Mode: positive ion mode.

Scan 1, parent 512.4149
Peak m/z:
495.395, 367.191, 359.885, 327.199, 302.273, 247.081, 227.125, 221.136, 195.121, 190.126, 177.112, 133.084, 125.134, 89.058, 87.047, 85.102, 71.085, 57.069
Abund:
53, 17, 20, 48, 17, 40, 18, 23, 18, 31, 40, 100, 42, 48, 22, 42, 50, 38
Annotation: Ion C26H58NO8+, likely [M+NH4]+ of C26H54O8; structure open. Elutes at 4.3 min.

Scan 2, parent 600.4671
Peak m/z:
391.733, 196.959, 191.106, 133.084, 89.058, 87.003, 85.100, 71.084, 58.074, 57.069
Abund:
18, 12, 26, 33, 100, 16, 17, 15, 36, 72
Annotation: The ion is C30H66NO10+. A better scan would help confirm this. Much of the strong signal is not assigned to this ion. Elutes at 4.3 min.

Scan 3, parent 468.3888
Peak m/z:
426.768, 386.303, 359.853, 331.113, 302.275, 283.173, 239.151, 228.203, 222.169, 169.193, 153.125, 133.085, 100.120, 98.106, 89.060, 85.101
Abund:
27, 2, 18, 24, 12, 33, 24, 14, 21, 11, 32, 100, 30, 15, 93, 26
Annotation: Best ion formula, uncertain: C24H54NO7+. Elutes at 4.3 min.

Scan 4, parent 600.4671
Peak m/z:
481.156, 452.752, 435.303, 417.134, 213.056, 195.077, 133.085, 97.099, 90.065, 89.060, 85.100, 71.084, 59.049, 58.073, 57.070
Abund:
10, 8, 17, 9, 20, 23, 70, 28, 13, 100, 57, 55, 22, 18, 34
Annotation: The ion is C30H66NO10+. A better scan would help confirm this. Elutes at 4.3 min.

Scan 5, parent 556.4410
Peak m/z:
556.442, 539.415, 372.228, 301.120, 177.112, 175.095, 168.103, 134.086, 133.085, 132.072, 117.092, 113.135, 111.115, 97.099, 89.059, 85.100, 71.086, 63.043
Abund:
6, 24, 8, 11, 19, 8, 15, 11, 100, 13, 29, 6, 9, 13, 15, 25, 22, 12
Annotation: The ion is C28H62NO9+. Elutes at 4.3 min.

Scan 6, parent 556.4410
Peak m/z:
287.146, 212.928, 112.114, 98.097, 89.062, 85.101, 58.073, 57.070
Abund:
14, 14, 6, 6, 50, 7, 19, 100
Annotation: Ion C28H62NO9+, likely [M+NH4]+ of C28H58O9; structure open. Confidence 0.71. Elutes at 4.3 min.
Peak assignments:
  m/z 85.101 C6H13+
  m/z 57.070 C4H9+
Ranked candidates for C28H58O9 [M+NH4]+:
  0.46 Octaethylene glycol monododecyl ether, CCCCCCCCCCCCOCCOCCOCCOCCOCCOCCOCCOCCO
  0.05 CCCCCCOCCOCCOCCOCCOCCOCCOCCOCCOCCCCCC
  0.49 other

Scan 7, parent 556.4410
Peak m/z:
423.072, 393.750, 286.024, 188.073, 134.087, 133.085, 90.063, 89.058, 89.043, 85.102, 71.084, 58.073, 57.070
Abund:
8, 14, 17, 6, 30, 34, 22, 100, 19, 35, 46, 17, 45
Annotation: The ion is C28H62NO9+. A better scan would help confirm this. Elutes at 4.3 min.

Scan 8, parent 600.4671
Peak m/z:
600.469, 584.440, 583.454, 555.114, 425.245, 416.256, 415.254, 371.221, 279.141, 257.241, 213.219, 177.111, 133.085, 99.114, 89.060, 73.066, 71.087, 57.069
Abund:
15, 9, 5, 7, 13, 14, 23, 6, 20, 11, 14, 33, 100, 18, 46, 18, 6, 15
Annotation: The ion is C30H66NO10+. A better scan would help confirm this. Elutes at 4.3 min.

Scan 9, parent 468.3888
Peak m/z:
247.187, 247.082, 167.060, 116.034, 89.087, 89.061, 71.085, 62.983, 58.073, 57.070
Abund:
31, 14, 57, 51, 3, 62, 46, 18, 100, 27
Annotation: Best ion formula, uncertain: C24H54NO7+. Much of the strong signal is not assigned to this ion. Elutes at 4.3 min.

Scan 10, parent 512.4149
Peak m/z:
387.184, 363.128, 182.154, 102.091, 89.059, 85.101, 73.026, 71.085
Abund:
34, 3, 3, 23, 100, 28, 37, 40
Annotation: Best ion formula, uncertain: C26H58NO8+. Confidence 0.77. Elutes at 4.2 min.
Peak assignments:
  m/z 89.059 C4H9O2+
  m/z 85.101 C6H13+
  m/z 71.085 C5H11+

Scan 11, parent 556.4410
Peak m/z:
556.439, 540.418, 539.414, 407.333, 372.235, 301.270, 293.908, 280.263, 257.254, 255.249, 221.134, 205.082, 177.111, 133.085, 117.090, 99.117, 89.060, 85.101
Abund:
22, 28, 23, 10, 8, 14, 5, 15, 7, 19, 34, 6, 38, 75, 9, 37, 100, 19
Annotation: Tentatively Octaethylene glycol monododecyl ether, CCCCCCCCCCCCOCCOCCOCCOCCOCCOCCOCCOCCO or a related isomer (C28H58O9, [M+NH4]+). Confidence 0.52. Elutes at 4.3 min.
Peak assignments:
  m/z 556.439 precursor
  m/z 539.414 C28H59O9+ (loss of NH3)
  m/z 280.263 C18H34NO+
  m/z 133.085 C6H13O3+
  m/z 117.090 C6H13O2+
  m/z 99.117 C7H15+
  m/z 89.060 C4H9O2+
  m/z 85.101 C6H13+
Ranked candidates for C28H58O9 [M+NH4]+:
  0.33 Octaethylene glycol monododecyl ether, CCCCCCCCCCCCOCCOCCOCCOCCOCCOCCOCCOCCO
  0.67 other

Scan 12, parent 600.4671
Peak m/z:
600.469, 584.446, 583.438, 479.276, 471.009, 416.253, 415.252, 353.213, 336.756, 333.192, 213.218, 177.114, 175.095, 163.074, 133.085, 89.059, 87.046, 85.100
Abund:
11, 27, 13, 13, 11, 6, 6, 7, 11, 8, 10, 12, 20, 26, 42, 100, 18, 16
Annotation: Tentatively Polidocanol, CCCCCCCCCCCCOCCOCCOCCOCCOCCOCCOCCOCCOCCO or a related isomer (C30H62O10, [M+NH4]+). Confidence 0.54. Elutes at 4.3 min.
Peak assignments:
  m/z 600.469 precursor
  m/z 583.438 C30H63O10+ (loss of NH3)
  m/z 415.252 C18H39O10+ (loss of C12H27N)
  m/z 133.085 C6H13O3+
  m/z 89.059 C4H9O2+
  m/z 85.100 C6H13+
Ranked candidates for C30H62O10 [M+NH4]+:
  0.54 Polidocanol, CCCCCCCCCCCCOCCOCCOCCOCCOCCOCCOCCOCCOCCO
  0.46 other

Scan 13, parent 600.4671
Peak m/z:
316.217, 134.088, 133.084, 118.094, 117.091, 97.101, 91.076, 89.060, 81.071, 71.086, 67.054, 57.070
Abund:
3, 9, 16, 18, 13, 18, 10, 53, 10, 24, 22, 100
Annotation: [M+NH4]+ of C30H62O10; probably Polidocanol, CCCCCCCCCCCCOCCOCCOCCOCCOCCOCCOCCOCCOCCO or a near isomer. Class: Organooxygen compounds. Confidence 0.83. Elutes at 4.3 min.
Peak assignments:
  m/z 117.091 C6H13O2+
  m/z 97.101 C7H13+
  m/z 91.076 C4H11O2+
  m/z 89.060 C4H9O2+
  m/z 71.086 C5H11+
  m/z 67.054 C5H7+
  m/z 57.070 C4H9+
Ranked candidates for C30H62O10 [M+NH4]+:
  0.83 Polidocanol, CCCCCCCCCCCCOCCOCCOCCOCCOCCOCCOCCOCCOCCO
  0.17 other

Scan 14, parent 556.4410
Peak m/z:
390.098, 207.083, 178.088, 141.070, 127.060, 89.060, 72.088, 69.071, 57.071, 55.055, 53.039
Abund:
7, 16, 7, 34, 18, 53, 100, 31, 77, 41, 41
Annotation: Best ion formula, uncertain: C28H62NO9+. Confidence 0.70. Elutes at 4.3 min.
Peak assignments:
  m/z 141.070 C11H9+
  m/z 89.060 C4H9O2+
  m/z 69.071 C5H9+
  m/z 57.071 C4H9+
  m/z 55.055 C4H7+
  m/z 53.039 C4H5+

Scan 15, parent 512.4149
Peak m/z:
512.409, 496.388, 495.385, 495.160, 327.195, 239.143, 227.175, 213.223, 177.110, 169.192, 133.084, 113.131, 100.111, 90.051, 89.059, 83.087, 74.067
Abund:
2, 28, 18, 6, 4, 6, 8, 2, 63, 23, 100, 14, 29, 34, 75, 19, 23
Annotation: Best ion formula, uncertain: C26H58NO8+. Much of the strong signal is not assigned to this ion. Elutes at 4.3 min.

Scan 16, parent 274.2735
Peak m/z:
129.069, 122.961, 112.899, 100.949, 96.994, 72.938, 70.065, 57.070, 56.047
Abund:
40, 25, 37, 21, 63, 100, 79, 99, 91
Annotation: Best ion formula, uncertain: C16H36NO2+. Much of the strong signal is not assigned to this ion. Elutes at 4.2 min.

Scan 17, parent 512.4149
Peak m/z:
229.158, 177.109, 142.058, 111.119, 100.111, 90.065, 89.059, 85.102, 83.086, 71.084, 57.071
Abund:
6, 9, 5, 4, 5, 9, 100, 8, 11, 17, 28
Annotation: Ion C26H58NO8+, likely [M+NH4]+ of C26H54O8; structure open. A better scan would help confirm this. Confidence 0.76. Elutes at 4.3 min.
Peak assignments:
  m/z 229.158 C16H21O+
  m/z 89.059 C4H9O2+
  m/z 83.086 C6H11+
Ranked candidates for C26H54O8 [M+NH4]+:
  0.31 Dodecylheptaglycol, CCCCCCCCCCCCOCCOCCOCCOCCOCCOCCOCCO
  0.05 CCCCCCCC(CCCC)OCCOCCOCCOCCOCCOCCOCCO
  0.64 other

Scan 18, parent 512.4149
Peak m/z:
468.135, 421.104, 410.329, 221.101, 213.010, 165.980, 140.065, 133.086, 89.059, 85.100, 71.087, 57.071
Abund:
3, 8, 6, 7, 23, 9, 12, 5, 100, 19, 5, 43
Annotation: Tentatively Dodecylheptaglycol, CCCCCCCCCCCCOCCOCCOCCOCCOCCOCCOCCO or a related isomer (C26H54O8, [M+NH4]+). Confidence 0.50. Elutes at 4.3 min.
Peak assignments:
  m/z 410.329 C24H44NO4+ (loss of C2H14O4)
  m/z 221.101 C9H17O6+
  m/z 133.086 C6H13O3+
  m/z 89.059 C4H9O2+
  m/z 85.100 C6H13+
  m/z 57.071 C4H9+
Ranked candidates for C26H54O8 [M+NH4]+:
  0.50 Dodecylheptaglycol, CCCCCCCCCCCCOCCOCCOCCOCCOCCOCCOCCO
  0.50 other

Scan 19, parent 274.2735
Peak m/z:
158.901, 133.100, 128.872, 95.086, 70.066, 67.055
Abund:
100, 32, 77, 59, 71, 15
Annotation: Best ion formula, uncertain: C16H36NO2+. Much of the strong signal is not assigned to this ion. Elutes at 4.3 min.

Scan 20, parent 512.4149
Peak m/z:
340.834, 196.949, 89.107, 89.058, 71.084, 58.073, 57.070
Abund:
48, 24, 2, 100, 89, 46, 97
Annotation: The ion is C26H58NO8+. A better scan would help confirm this. Much of the strong signal is not assigned to this ion. Elutes at 4.3 min.

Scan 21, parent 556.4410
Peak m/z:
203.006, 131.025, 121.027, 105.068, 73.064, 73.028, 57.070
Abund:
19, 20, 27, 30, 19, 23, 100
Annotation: Best ion formula, uncertain: C28H62NO9+. Confidence 0.58. Elutes at 4.3 min.
Peak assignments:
  m/z 73.028 C3H5O2+
  m/z 57.070 C4H9+
Ranked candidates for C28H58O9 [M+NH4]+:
  0.41 Octaethylene glycol monododecyl ether, CCCCCCCCCCCCOCCOCCOCCOCCOCCOCCOCCOCCO
  0.59 other

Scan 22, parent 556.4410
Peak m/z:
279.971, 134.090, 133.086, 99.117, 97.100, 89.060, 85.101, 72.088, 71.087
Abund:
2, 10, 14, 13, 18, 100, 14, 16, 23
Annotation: Tentatively Octaethylene glycol monododecyl ether, CCCCCCCCCCCCOCCOCCOCCOCCOCCOCCOCCOCCO or a related isomer (C28H58O9, [M+NH4]+). Confidence 0.52. Elutes at 4.3 min.
Peak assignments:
  m/z 133.086 C6H13O3+
  m/z 99.117 C7H15+
  m/z 97.100 C7H13+
  m/z 89.060 C4H9O2+
  m/z 85.101 C6H13+
Ranked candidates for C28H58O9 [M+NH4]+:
  0.38 Octaethylene glycol monododecyl ether, CCCCCCCCCCCCOCCOCCOCCOCCOCCOCCOCCOCCO
  0.62 other

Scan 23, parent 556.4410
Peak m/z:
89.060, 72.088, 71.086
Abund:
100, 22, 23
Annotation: Best ion formula, uncertain: C28H62NO9+. Confidence 0.66. Elutes at 4.3 min.
Peak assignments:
  m/z 89.060 C4H9O2+
  m/z 71.086 C5H11+
Ranked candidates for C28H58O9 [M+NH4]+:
  0.38 Octaethylene glycol monododecyl ether, CCCCCCCCCCCCOCCOCCOCCOCCOCCOCCOCCOCCO
  0.04 CCCCCCCOCCOCCOCCOCCOCCOCCOCCOCCOCC(C)CC
  0.58 other

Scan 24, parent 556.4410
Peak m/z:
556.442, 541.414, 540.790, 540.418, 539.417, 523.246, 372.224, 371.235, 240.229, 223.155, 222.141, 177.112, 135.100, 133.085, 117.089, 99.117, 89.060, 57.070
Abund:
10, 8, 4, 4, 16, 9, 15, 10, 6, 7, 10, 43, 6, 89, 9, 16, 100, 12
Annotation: [M+NH4]+ of C28H58O9; probably Octaethylene glycol monododecyl ether, CCCCCCCCCCCCOCCOCCOCCOCCOCCOCCOCCOCCO or a near isomer. Confidence 0.73. Elutes at 4.3 min.
Peak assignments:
  m/z 556.442 precursor
  m/z 539.417 C28H59O9+ (loss of NH3)
  m/z 372.224 C15H34NO9+ (loss of C13H28)
  m/z 133.085 C6H13O3+
  m/z 99.117 C7H15+
  m/z 89.060 C4H9O2+
  m/z 57.070 C4H9+
Ranked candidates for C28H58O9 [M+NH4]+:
  0.73 Octaethylene glycol monododecyl ether, CCCCCCCCCCCCOCCOCCOCCOCCOCCOCCOCCOCCO
  0.27 other

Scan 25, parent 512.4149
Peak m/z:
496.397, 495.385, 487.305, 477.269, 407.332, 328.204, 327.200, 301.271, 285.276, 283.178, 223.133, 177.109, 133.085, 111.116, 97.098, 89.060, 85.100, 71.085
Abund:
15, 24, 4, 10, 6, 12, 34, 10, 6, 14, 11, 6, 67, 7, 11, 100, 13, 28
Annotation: Best ion formula, uncertain: C26H58NO8+. A better scan would help confirm this. Elutes at 4.2 min.

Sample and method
Species: Tunicata
Mass spectrometer: 6545 Q-TOF LC/MS
Preparation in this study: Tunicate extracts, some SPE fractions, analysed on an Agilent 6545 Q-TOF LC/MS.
Method: Agilent 6545 Q-TOF LC/MS
Material: tunicate
Study: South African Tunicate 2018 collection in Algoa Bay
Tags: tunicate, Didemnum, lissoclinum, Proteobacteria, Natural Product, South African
